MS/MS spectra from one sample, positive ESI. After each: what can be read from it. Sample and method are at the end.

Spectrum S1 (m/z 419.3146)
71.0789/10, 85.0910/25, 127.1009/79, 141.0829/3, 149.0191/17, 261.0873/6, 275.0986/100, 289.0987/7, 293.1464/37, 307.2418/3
Composition C26H43O4+; not identified further. This scan alone may not settle the call. Some main peaks are unassigned, so the spectrum may be mixed. RT 13.5 min.

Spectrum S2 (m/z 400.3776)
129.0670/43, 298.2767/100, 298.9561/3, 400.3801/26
Ion formula probably C24H50NO3+. RT 13.8 min.

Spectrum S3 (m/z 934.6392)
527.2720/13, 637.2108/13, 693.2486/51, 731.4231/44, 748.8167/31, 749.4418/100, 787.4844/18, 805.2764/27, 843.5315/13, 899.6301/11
Ion formula probably C56H88NO10+. This scan alone may not settle the call. Some main peaks are unassigned, so the spectrum may be mixed. RT 13.0 min.

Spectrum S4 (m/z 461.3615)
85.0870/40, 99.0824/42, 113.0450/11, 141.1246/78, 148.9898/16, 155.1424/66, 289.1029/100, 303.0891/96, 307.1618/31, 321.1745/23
Composition C29H49O4+; not identified further. This scan alone may not settle the call. Some main peaks are unassigned, so the spectrum may be mixed. RT 16.6 min.

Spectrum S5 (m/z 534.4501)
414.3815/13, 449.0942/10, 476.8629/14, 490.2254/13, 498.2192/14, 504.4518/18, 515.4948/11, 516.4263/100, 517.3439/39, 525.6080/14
Ion formula probably C33H60NO4+. This scan alone may not settle the call. Some main peaks are unassigned, so the spectrum may be mixed. RT 15.4 min.

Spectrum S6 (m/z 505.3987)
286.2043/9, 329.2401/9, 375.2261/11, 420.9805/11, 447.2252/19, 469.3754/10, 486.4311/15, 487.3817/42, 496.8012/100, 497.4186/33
Ion formula probably C30H53N2O4+. This scan alone may not settle the call. Some main peaks are unassigned, so the spectrum may be mixed. RT 14.9 min.

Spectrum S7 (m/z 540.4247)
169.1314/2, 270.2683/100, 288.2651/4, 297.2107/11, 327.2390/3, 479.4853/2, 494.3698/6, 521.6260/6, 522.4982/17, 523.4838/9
Ion formula probably C31H58NO6+. This scan alone may not settle the call. Some main peaks are unassigned, so the spectrum may be mixed. RT 12.3 min.

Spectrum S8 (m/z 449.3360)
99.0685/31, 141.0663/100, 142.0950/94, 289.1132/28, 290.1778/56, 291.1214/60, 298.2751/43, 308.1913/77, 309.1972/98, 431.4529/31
Ion formula probably C26H45N2O4+. Some main peaks are unassigned, so the spectrum may be mixed. RT 14.6 min.

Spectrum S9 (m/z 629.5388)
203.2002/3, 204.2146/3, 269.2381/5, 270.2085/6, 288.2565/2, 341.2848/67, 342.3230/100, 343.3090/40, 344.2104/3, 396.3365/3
Ion formula probably C41H71O4+. What was isolated is the M+2 isotope of that ion. RT 17.0 min.

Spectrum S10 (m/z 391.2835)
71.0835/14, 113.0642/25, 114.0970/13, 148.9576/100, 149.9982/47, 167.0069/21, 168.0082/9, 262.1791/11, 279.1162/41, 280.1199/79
Composition C24H39O4+; not identified further. This scan alone may not settle the call. Some main peaks are unassigned, so the spectrum may be mixed. RT 12.2 min.

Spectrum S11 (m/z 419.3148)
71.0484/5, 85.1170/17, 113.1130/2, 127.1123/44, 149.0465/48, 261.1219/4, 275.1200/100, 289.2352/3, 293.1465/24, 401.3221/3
Ion formula probably C26H43O4+. This scan alone may not settle the call. Some main peaks are unassigned, so the spectrum may be mixed. RT 14.2 min.

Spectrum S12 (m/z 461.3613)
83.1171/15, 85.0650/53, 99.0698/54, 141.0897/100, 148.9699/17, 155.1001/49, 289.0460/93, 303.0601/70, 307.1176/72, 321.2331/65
Composition C29H49O4+; not identified further. This scan alone may not settle the call. Some main peaks are unassigned, so the spectrum may be mixed. RT 15.8 min.

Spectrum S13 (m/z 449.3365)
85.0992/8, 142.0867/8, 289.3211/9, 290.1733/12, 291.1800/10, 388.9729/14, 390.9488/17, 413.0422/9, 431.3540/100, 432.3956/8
Ion formula probably C26H45N2O4+. This scan alone may not settle the call. Some main peaks are unassigned, so the spectrum may be mixed. RT 12.8 min.

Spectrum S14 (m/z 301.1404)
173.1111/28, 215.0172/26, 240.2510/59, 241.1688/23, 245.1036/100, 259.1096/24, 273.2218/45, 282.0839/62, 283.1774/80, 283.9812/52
Ion formula probably C16H22NaO4+. This scan alone may not settle the call. RT 13.2 min.

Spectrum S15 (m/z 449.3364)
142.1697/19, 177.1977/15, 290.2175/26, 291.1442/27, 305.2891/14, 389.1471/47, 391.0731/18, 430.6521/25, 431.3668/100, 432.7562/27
Ion formula probably C26H45N2O4+. This scan alone may not settle the call. Some main peaks are unassigned, so the spectrum may be mixed. RT 13.5 min.

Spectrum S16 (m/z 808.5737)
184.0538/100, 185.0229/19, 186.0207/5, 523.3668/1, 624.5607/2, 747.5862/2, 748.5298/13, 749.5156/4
Ion formula probably C46H81NO8P+. What was isolated is the M+2 isotope of that ion. RT 17.3 min.

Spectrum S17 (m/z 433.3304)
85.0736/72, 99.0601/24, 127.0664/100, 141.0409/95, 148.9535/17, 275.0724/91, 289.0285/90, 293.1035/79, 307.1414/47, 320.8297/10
Ion formula probably C27H45O4+. This scan alone may not settle the call. Some main peaks are unassigned, so the spectrum may be mixed. RT 13.8 min.

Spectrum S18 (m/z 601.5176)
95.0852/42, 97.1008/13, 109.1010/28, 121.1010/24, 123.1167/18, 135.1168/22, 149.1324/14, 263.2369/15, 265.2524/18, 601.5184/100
Ion C39H69O4+, likely [M+H-H2O]+ of C39H70O5; structure open. Confidence 0.84. RT 15.3 min.
Peaks: 95.0852 = C7H11+ | 97.1008 = C7H13+ | 109.1010 = C8H13+ | 121.1010 = C9H13+ | 123.1167 = C9H15+ | 135.1168 = C10H15+ | 149.1324 = C11H17+ | 263.2369 = C18H31O+ | 265.2524 = C18H33O+ | 601.5184 = precursor

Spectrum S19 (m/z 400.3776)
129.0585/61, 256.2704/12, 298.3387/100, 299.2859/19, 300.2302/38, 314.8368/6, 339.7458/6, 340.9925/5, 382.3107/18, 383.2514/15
Ion formula probably C24H50NO3+. Some main peaks are unassigned, so the spectrum may be mixed. RT 14.5 min.

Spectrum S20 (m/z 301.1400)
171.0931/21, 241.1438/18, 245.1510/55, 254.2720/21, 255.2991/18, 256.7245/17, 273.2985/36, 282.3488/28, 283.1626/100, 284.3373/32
Ion formula probably C16H22NaO4+. RT 15.8 min.

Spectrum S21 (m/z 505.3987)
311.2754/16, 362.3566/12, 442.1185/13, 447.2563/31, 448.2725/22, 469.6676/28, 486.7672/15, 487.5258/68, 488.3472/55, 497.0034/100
Reads as siloxane background ion. This scan alone may not settle the call. Confidence 0.93. RT 15.3 min.

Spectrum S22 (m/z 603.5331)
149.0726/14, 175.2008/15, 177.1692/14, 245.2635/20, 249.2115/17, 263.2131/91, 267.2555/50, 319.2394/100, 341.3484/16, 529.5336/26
Ion formula probably C39H71O4+. This scan alone may not settle the call. Some main peaks are unassigned, so the spectrum may be mixed. RT 17.3 min.

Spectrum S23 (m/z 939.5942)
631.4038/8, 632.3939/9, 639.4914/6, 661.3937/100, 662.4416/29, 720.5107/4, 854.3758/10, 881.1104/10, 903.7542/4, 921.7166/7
Tentatively CC(C)(C)c1cc(CCC(=O)OCC(CO)(COC(=O)CCc2cc(C(C)(C)C)c(O)c(C(C)(C)C)c2)COC(=O)CCc2cc(C(C)(C)C)c(O)c(C(C)(C)C)c2)cc(C(C)(C)C)c1O (C56H84O10, [M+Na]+). Another ion of the same compound would help confirm this. Confidence 0.62. RT 13.2 min.

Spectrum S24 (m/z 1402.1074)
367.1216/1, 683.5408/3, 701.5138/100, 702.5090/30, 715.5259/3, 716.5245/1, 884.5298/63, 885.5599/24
Ion formula probably C78H155N4O12P2+. Another ion of the same compound would help confirm this. Some main peaks are unassigned, so the spectrum may be mixed. RT 16.2 min.

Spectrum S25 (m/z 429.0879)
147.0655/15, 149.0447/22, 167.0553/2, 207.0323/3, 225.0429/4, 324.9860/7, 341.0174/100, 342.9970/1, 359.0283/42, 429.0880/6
Reads as siloxane background ion. Confidence 0.95. RT 16.2 min.

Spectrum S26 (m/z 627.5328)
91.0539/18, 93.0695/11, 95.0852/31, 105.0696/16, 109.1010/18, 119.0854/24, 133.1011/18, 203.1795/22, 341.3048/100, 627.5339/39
Ion formula probably C41H71O4+. RT 17.1 min.
Peaks: 91.0539 = C7H7+ | 93.0695 = C7H9+ | 95.0852 = C7H11+ | 105.0696 = C8H9+ | 109.1010 = C8H13+ | 119.0854 = C9H11+ | 133.1011 = C10H13+ | 203.1795 = C15H23+ | 341.3048 = C21H41O3+ | 627.5339 = precursor

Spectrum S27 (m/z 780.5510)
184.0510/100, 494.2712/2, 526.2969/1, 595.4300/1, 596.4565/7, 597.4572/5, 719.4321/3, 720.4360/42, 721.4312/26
Likely the lipid PC 36:5 (C44H78NO8P, [M+H]+). Confidence 0.84. RT 16.9 min.

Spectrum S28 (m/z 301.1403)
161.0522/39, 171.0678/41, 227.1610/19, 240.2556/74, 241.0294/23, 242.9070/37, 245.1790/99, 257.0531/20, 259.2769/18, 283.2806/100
Ion formula probably C16H22NaO4+. RT 14.7 min.

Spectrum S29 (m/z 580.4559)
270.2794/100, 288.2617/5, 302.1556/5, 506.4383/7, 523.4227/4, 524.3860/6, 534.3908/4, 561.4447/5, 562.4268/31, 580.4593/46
Ion formula probably C34H62NO6+. This scan alone may not settle the call. Confidence 0.78. RT 12.1 min.
Peaks: 270.2794 = C17H36NO+ | 580.4593 = precursor

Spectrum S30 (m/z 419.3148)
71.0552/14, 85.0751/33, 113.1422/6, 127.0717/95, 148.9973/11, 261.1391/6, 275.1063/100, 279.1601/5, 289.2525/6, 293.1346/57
Ion formula probably C26H43O4+. Some main peaks are unassigned, so the spectrum may be mixed. RT 12.9 min.

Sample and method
Organism or sample type: Homo sapiens
Preparation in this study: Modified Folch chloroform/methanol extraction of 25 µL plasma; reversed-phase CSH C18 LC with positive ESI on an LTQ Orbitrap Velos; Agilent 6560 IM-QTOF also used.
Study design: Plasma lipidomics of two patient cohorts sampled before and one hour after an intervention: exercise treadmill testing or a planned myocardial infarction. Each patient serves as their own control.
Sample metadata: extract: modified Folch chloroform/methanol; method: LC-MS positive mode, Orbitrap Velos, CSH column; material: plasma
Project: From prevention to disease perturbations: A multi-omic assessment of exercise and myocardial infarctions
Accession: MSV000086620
